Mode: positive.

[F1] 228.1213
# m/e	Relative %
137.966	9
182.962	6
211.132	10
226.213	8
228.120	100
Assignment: Ion formula C9H19NNaO4+; adduct and structure open. Another ion of the same compound would help confirm this. RT = 548 s

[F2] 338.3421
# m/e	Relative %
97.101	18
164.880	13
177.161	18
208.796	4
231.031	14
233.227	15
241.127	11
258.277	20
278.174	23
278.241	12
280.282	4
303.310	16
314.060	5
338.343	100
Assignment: Ion formula probably C22H44NO+. This scan alone may not settle the call. RT = 560 s

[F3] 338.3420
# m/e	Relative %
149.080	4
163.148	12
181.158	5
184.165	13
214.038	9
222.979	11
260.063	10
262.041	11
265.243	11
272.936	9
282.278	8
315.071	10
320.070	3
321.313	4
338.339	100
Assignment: Ion formula probably C22H44NO+. This scan alone may not settle the call. RT = 563 s

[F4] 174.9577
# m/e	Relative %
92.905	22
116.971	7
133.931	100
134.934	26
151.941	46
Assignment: Reads as inorganic or metal-containing ion. (p = 0.80). RT = 567 s

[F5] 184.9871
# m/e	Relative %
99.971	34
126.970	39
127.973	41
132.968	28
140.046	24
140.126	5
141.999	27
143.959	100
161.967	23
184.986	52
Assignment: Reads as inorganic or metal-containing ion. This scan alone may not settle the call. (p = 0.68). RT = 570 s

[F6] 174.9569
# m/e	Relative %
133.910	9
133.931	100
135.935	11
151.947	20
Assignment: Reads as inorganic or metal-containing ion. This scan alone may not settle the call. (p = 0.78). RT = 570 s

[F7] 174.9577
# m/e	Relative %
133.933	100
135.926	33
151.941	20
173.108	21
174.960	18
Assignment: Reads as inorganic or metal-containing ion. (p = 0.80). RT = 573 s

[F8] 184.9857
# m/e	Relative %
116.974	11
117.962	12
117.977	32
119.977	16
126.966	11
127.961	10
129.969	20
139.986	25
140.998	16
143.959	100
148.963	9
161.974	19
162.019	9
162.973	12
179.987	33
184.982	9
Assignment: Reads as inorganic or metal-containing ion. This scan alone may not settle the call. (p = 0.78). RT = 574 s

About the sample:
Organism or sample type: Homo sapiens
MS platform: maXis
Preparation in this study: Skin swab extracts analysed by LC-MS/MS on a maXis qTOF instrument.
Sample: material: skin swab extract
Project: skin swabs
Repository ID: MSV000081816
